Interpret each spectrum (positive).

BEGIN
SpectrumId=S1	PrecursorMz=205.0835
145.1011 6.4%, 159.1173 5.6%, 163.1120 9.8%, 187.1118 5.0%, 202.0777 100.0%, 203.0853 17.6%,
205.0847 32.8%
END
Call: Ion formula probably C10H14NaO3+. This ion alone may not settle the call. RT 5.0 min.

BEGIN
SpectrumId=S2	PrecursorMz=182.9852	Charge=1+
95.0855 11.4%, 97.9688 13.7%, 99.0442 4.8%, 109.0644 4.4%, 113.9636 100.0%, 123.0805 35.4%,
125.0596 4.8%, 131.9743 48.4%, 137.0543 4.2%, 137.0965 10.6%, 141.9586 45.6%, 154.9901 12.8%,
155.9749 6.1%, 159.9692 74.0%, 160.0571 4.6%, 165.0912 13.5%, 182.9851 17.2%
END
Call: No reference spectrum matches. Formula: undetermined. Losses from the precursor: CO to 154.9901. RT 4.9 min.

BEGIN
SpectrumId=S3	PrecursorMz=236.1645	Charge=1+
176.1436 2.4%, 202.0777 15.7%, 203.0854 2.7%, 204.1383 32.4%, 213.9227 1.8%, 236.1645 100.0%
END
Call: Ion C14H22NO2+, likely [M+H]+ of C14H21NO2; structure open. RT 4.7 min.
Fragment ions: 176.1436 C12H18N+ (loss of C2H4O2) | 204.1383 C13H18NO+ (loss of CH4O) | 236.1645 precursor

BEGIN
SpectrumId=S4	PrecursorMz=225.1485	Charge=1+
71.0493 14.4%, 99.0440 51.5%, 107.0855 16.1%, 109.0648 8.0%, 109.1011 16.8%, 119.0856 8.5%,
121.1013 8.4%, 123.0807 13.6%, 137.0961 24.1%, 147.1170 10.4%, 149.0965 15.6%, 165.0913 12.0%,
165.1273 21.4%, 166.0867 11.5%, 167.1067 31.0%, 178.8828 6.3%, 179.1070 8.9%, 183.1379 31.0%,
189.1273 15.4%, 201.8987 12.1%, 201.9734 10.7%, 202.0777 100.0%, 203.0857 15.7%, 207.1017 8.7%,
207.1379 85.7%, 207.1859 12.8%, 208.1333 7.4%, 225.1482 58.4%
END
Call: Ion C13H21O3+, likely [M+H]+ of C13H20O3; structure open. RT 4.9 min.
Fragment ions: 71.0493 C4H7O+ | 99.0440 C5H7O2+ | 107.0855 C8H11+ | 109.0648 C7H9O+ | 109.1011 C8H13+ | 119.0856 C9H11+ | 121.1013 C9H13+ | 123.0807 C8H11O+ | 137.0961 C9H13O+ (loss of C4H8O2) | 147.1170 C11H15+ (loss of C2H6O3) | 149.0965 C10H13O+ (loss of C3H8O2) | 165.0913 C10H13O2+ (loss of C3H8O) | 165.1273 C11H17O+ (loss of C2H4O2) | 167.1067 C10H15O2+ (loss of C3H6O) | 179.1070 C11H15O2+ (loss of C2H6O) | 183.1379 C11H19O2+ (loss of C2H2O) | 189.1273 C13H17O+ (loss of 2 H2O) | 207.1379 C13H19O2+ (loss of H2O) | 225.1482 precursor

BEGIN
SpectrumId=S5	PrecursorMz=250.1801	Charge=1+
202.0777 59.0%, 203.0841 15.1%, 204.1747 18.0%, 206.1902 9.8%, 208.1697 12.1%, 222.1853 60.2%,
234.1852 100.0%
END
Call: The ion is C15H24NO2+. RT 4.8 min.

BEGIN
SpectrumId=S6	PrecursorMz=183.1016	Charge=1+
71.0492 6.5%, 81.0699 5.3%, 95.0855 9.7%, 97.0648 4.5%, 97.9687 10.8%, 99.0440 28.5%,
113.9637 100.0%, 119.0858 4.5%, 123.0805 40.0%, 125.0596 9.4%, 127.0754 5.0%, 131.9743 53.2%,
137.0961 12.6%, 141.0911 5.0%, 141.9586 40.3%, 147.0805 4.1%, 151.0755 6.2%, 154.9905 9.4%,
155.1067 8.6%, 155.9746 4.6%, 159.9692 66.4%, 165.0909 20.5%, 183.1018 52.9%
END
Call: The ion is C10H15O3+. This scan alone may not settle the call. Some main peaks are unassigned, so the spectrum may be mixed. RT 4.8 min.

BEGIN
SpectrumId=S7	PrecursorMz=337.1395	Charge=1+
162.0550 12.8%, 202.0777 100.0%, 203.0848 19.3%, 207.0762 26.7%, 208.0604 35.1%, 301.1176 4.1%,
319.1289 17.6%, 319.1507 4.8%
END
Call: Ion formula probably C16H21N2O6+. The call may need more than this one scan. RT 5.1 min.

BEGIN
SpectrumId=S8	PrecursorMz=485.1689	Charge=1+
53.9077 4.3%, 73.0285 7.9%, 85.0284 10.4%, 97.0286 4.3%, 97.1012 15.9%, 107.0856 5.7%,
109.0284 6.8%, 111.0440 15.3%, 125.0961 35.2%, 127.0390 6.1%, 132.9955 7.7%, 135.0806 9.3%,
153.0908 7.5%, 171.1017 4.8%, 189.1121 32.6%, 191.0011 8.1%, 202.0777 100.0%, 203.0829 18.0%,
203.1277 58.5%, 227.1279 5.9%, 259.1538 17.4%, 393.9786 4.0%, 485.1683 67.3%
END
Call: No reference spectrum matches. Candidate ion formulas, none certain: C19H33O12S+ (92% of fragment height). Small ions: 135.0806 C9H11O+, 127.0390 C6H7O3+, 125.0961 C8H13O+, 111.0440 C6H7O2+, 109.0284 C6H5O2+, 107.0856 C8H11+, 97.1012 C7H13+, 85.0284 C4H5O2+, 73.0285 C3H5O2+. RT 4.6 min.

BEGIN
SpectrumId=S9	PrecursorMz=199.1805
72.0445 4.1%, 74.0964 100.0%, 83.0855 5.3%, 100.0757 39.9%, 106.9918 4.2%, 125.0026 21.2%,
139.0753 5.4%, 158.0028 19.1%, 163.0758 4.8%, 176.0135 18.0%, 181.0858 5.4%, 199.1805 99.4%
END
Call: Tentatively 3-cyclohexyl-1,1-diethylurea, CCN(CC)C(=O)NC1CCCCC1 or a related isomer (C11H22N2O, [M+H]+). Class: Organic carbonic acids and derivatives. RT 4.9 min.
Fragment ions: 72.0445 C3H6NO+ | 74.0964 C4H12N+ | 83.0855 C6H11+ | 100.0757 C5H10NO+ (loss of C6H13N) | 199.1805 precursor
Chance of each structure for C11H22N2O [M+H]+: 3-cyclohexyl-1,1-diethylurea, CCN(CC)C(=O)NC1CCCCC1 (0.47) | other (0.53)

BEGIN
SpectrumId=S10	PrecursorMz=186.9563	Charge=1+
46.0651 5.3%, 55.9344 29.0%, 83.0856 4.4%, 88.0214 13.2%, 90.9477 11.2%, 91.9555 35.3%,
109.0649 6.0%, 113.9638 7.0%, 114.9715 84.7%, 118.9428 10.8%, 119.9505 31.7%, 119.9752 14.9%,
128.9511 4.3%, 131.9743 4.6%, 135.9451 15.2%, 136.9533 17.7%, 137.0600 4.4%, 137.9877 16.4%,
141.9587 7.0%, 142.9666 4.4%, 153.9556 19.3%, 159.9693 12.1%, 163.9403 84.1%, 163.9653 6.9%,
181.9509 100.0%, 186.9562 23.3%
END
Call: Reads as inorganic or metal-containing ion. RT 5.0 min.

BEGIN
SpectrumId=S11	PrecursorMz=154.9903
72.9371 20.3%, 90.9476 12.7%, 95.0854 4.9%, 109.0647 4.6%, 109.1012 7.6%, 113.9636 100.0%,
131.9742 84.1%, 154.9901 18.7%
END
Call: Reads as inorganic or metal-containing ion. RT 4.9 min.

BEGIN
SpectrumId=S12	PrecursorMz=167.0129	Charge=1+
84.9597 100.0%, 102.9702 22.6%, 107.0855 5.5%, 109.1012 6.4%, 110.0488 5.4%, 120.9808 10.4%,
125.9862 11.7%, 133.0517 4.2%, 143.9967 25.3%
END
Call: Reads as inorganic or metal-containing ion. RT 5.1 min.

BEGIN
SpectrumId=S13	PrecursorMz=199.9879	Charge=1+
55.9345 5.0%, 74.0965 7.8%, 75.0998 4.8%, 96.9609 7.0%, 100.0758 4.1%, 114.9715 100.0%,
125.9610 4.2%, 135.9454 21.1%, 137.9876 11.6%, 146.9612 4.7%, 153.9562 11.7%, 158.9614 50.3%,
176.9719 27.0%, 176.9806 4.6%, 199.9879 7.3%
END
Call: Reads as inorganic or metal-containing ion. RT 5.0 min.

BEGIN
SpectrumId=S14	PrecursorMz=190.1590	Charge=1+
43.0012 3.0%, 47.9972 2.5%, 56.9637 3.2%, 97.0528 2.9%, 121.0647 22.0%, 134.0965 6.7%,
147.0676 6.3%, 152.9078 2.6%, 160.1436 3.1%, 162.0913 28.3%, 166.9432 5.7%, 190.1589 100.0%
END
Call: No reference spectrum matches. Formula: undetermined. Losses from the precursor: C4H8 to 134.0965. Small ions: 134.0965 C9H12N+. RT 4.7 min.

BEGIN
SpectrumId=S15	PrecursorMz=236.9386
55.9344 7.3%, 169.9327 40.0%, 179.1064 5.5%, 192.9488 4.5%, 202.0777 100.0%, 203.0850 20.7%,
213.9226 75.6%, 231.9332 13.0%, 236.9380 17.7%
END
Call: Reads as inorganic or metal-containing ion. RT 4.7 min.

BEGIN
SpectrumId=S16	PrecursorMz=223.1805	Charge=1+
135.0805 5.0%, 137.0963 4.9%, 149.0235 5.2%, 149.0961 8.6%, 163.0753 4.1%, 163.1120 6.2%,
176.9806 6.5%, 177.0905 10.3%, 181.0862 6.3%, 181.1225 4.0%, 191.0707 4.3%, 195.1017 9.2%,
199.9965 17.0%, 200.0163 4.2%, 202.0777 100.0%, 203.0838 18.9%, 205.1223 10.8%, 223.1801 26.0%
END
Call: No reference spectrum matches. Formula: undetermined. Small ions: 163.1120 C11H15O+, 149.0961 C10H13O+. RT 5.0 min.

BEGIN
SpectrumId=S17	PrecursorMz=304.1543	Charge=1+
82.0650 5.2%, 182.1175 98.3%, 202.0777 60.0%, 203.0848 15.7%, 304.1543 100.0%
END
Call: Tentatively Cocaine, COC(=O)C1C(OC(=O)c2ccccc2)CC2CCC1N2C or a related isomer (C17H21NO4, [M+H]+). Class: Benzene and substituted derivatives. RT 4.7 min.
Fragment ions: 82.0650 C5H8N+ | 182.1175 C10H16NO2+ | 304.1543 precursor
Chance of each structure for C17H21NO4 [M+H]+: Cocaine, COC(=O)C1C(OC(=O)c2ccccc2)CC2CCC1N2C (0.46) | CCOC(=O)C1C2CCC(CC1OC(=O)c1ccccc1)N2 (0.08) | COC(=O)C1(OC(=O)c2ccccc2)CC2CCC(C1)N2C (0.05) | COC(=O)C1CC(OC(=O)c2ccccc2)C2CCC1N2C (0.04) | other (0.37)

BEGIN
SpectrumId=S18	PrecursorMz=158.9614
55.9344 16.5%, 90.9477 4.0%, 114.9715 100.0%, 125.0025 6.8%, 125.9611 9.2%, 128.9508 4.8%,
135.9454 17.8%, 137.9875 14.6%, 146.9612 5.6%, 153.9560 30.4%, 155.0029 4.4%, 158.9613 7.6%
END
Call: Reads as inorganic or metal-containing ion. RT 4.7 min.

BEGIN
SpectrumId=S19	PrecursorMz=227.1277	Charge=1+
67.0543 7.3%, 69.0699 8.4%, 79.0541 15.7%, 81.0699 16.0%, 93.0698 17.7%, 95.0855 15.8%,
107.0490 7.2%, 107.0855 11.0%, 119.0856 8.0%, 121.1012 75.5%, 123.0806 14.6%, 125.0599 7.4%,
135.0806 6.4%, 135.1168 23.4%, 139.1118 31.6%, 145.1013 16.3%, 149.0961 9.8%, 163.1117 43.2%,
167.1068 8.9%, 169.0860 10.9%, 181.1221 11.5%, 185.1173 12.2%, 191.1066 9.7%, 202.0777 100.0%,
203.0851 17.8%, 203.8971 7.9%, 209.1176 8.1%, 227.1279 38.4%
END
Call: Ion C12H19O4+, likely [M+H]+ of C12H18O4; structure open. RT 5.0 min.
Fragment ions: 67.0543 C5H7+ | 69.0699 C5H9+ | 79.0541 C6H7+ | 81.0699 C6H9+ | 93.0698 C7H9+ | 95.0855 C7H11+ | 107.0490 C7H7O+ | 107.0855 C8H11+ | 119.0856 C9H11+ | 121.1012 C9H13+ | 123.0806 C8H11O+ | 125.0599 C7H9O2+ | 135.0806 C9H11O+ (loss of C3H8O3) | 135.1168 C10H15+ (loss of C2H4O4) | 139.1118 C9H15O+ (loss of C3H4O3) | 145.1013 C11H13+ (loss of CH6O4) | 149.0961 C10H13O+ (loss of C2H6O3) | 163.1117 C11H15O+ (loss of CH2O2 + H2O) | 167.1068 C10H15O2+ (loss of C2H4O2) | 169.0860 C9H13O3+ (loss of C3H6O) | 181.1221 C11H17O2+ (loss of CH2O2) | 185.1173 C10H17O3+ (loss of C2H2O) | 191.1066 C12H15O2+ (loss of 2 H2O) | 209.1176 C12H17O3+ (loss of H2O) | 227.1279 precursor

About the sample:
Listed for the study as a whole: Synechococcus, environmental samples
Instrument: Orbitrap Exploris 480
Study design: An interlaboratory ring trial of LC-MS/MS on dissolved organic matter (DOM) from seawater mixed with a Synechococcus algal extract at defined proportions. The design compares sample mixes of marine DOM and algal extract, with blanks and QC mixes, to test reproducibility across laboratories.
This injection: material: algal extract only; method: Pos mode, MS2, Orbitrap Exploris 480, C18
Study: DOM Interlab Ring Trial LCMS - Lab 26
